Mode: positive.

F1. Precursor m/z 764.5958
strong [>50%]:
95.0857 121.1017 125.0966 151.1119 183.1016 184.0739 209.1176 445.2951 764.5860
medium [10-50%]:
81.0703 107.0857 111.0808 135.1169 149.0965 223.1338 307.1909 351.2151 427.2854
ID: Fragments with one fitting formula: 151.1119 C10H15O+, 149.0965 C10H13O+, 135.1169 C10H15+, 111.0808 C7H11O+, 107.0857 C8H11+, 95.0857 C7H11+, 81.0703 C6H9+. Formula: undetermined. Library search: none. Observed at 457 s.

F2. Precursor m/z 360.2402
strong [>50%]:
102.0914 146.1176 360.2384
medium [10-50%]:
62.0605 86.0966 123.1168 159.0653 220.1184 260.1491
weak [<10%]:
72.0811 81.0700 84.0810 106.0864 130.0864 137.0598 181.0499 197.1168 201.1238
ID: Ion formula probably C18H34NO6+. A better scan would help confirm this. Confidence 0.67. Observed at 120 s.
Assigned peaks: 360.2384 = C18H34NO6+ precursor | 260.1491 = C12H22NO5+ | 220.1184 = C9H18NO5+ | 197.1168 = C11H17O3+ | 181.0499 = C9H9O4+ | 159.0653 = C7H11O4+ | 146.1176 = C7H16NO2+ | 137.0598 = C8H9O2+ | 130.0864 = C6H12NO2+ | 123.1168 = C9H15+ | 106.0864 = C4H12NO2+ | 102.0914 = C5H12NO+ | 86.0966 = C5H12N+ | 84.0810 = C5H10N+ | 81.0700 = C6H9+ | 72.0811 = C4H10N+ | 62.0605 = C2H8NO+

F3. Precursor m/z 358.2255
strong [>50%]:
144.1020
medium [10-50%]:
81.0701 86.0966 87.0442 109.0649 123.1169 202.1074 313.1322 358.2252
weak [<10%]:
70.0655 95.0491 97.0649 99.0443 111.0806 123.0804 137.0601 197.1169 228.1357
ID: Fragments with one fitting formula: 144.1020 C7H14NO2+, 123.1169 C9H15+, 111.0806 C7H11O+, 109.0649 C7H9O+, 99.0443 C5H7O2+, 97.0649 C6H9O+, 87.0442 C4H7O2+, 86.0966 C5H12N+, 81.0701 C6H9+, 70.0655 C4H8N+. Formula: undetermined. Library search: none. Observed at 132 s.

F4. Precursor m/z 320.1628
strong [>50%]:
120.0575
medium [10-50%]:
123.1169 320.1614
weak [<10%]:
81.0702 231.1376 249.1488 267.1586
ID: Fragments with one fitting formula: 123.1169 C9H15+, 81.0702 C6H9+. Formula: undetermined. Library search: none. Observed at 101 s.

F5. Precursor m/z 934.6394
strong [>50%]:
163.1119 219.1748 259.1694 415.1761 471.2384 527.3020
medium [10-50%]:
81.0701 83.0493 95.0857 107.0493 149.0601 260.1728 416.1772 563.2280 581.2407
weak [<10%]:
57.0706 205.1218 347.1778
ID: [M+NH4]+ of C56H84O10, probably CC(C)(C)c1cc(CCC(=O)OCC(CO)(COC(=O)CCc2cc(C(C)(C)C)c(O)c(C(C)(C)C)c2)COC(=O)CCc2cc(C(C)(C)C)c(O)c(C(C)(C)C)c2)cc(C(C)(C)C)c1O. Confidence 0.71. Observed at 362 s.
Ranked candidates for C56H84O10 [M+NH4]+: 71% CC(C)(C)c1cc(CCC(=O)OCC(CO)(COC(=O)CCc2cc(C(C)(C)C)c(O)c(C(C)(C)C)c2)COC(=O)CCc2cc(C(C)(C)C)c(O)c(C(C)(C)C)c2)cc(C(C)(C)C)c1O | 29% other
Assigned peaks: 581.2407 = C32H37O10+ | 527.3020 = C31H43O7+ | 471.2384 = C27H35O7+ | 415.1761 = C23H27O7+ | 347.1778 = C27H23+ | 259.1694 = C17H23O2+ | 219.1748 = C15H23O+ from *Cc1cc(C(C)(C)C)c(O)c(C(C)(C)C)c1 | 205.1218 = C13H17O2+ | 163.1119 = C11H15O+ | 149.0601 = C9H9O2+ | 107.0493 = C7H7O+ hydroxybenzyl | 95.0857 = C7H11+ | 83.0493 = C5H7O+ | 81.0701 = C6H9+ | 57.0706 = C4H9+ from *C(C)(C)C

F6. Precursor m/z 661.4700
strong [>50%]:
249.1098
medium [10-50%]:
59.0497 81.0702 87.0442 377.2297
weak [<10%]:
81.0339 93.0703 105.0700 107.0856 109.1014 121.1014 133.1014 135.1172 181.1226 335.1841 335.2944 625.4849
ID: Fragments with one fitting formula: 135.1172 C10H15+, 109.1014 C8H13+, 87.0442 C4H7O2+, 81.0702 C6H9+, 81.0339 C5H5O+, 59.0497 C3H7O+. Formula: undetermined. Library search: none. Observed at 424 s.

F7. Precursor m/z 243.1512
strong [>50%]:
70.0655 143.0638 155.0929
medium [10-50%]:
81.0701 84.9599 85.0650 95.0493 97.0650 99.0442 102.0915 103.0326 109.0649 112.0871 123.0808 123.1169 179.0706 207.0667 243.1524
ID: Fragments with one fitting formula: 123.1169 C9H15+, 109.0649 C7H9O+, 102.0915 C5H12NO+, 97.0650 C6H9O+, 95.0493 C6H7O+, 85.0650 C5H9O+, 81.0701 C6H9+, 70.0655 C4H8N+. Formula: undetermined. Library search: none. Observed at 37 s.

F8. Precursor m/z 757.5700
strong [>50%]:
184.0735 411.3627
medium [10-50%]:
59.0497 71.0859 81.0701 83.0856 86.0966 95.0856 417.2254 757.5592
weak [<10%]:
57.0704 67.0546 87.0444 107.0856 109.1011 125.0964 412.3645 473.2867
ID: Fragments with one fitting formula: 109.1011 C8H13+, 107.0856 C8H11+, 95.0856 C7H11+, 87.0444 C4H7O2+, 86.0966 C5H12N+, 83.0856 C6H11+, 81.0701 C6H9+, 71.0859 C5H11+, 67.0546 C5H7+, 59.0497 C3H7O+, 57.0704 C4H9+. Formula: undetermined. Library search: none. Observed at 439 s.

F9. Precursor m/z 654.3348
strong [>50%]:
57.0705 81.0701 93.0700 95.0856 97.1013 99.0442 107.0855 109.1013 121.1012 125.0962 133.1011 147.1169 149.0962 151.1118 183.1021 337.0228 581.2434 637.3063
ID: Fragments with one fitting formula: 149.0962 C10H13O+, 147.1169 C11H15+, 109.1013 C8H13+, 107.0855 C8H11+, 99.0442 C5H7O2+, 97.1013 C7H13+, 95.0856 C7H11+, 93.0700 C7H9+, 81.0701 C6H9+, 57.0705 C4H9+. Formula candidates: C29H52NO15+ (100% of fragment height). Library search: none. Observed at 339 s.

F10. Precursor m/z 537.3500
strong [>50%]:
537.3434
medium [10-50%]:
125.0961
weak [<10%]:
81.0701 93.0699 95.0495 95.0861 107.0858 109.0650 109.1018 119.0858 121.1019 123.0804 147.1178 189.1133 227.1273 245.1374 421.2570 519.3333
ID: Fragments with one fitting formula: 119.0858 C9H11+, 109.1018 C8H13+, 109.0650 C7H9O+, 107.0858 C8H11+, 95.0861 C7H11+, 95.0495 C6H7O+, 93.0699 C7H9+, 81.0701 C6H9+. Formula: undetermined. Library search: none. Observed at 229 s.

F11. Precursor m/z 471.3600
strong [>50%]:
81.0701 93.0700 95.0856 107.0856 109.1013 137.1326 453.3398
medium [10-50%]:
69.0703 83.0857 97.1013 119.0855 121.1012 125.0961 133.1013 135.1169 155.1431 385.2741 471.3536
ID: Fragments with one fitting formula: 137.1326 C10H17+, 135.1169 C10H15+, 119.0855 C9H11+, 109.1013 C8H13+, 107.0856 C8H11+, 97.1013 C7H13+, 95.0856 C7H11+, 93.0700 C7H9+, 83.0857 C6H11+, 81.0701 C6H9+, 69.0703 C5H9+. Formula candidates: C27H52O4P+ (90% of fragment height); C29H47N2O3+ (95% of fragment height). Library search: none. Observed at 304 s.

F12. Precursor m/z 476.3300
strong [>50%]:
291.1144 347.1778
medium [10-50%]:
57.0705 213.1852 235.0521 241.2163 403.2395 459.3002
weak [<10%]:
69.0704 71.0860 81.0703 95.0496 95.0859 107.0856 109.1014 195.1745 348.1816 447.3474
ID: Tentatively bis(2,4-ditert-butylphenyl) hydrogen phosphite, CC(C)(C)c1ccc(OP(O)Oc2ccc(C(C)(C)C)cc2C(C)(C)C)c(C(C)(C)C)c1 (C28H43O3P, [M+NH4]+). Likely class: Benzene and substituted derivatives. Confidence 0.52. Observed at 362 s.
Ranked candidates for C28H43O3P [M+NH4]+: 52% bis(2,4-ditert-butylphenyl) hydrogen phosphite, CC(C)(C)c1ccc(OP(O)Oc2ccc(C(C)(C)C)cc2C(C)(C)C)c(C(C)(C)C)c1 | 48% other
Assigned peaks: 459.3002 = C28H44O3P+ (loss of NH3) | 403.2395 = C24H36O3P+ (loss of C4H11N) | 347.1778 = C20H28O3P+ | 291.1144 = C16H20O3P+ | 235.0521 = C12H12O3P+ | 109.1014 = C8H13+ | 107.0856 = C8H11+ | 95.0859 = C7H11+ | 81.0703 = C6H9+ | 71.0860 = C5H11+ | 69.0704 = C5H9+ | 57.0705 = C4H9+

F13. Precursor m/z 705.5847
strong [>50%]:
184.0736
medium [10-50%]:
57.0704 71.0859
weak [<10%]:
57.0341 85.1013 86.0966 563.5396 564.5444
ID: Fragments with one fitting formula: 86.0966 C5H12N+, 85.1013 C6H13+, 71.0859 C5H11+, 57.0704 C4H9+. Formula: undetermined. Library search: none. Observed at 464 s.

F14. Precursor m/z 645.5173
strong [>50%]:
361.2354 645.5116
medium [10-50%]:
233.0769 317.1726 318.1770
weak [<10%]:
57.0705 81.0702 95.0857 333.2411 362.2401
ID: Fragments with one fitting formula: 95.0857 C7H11+, 81.0702 C6H9+. Formula: undetermined. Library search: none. Observed at 436 s.

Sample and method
Organism: Homo sapiens
Acquired on: Q Exactive
Clinical group: healthy
Material: oral cavity
Method: C18 positive ESI, Q Exactive
Extract: ethanol-water (9:1)
Project: Amerindians UrbanizationGradient
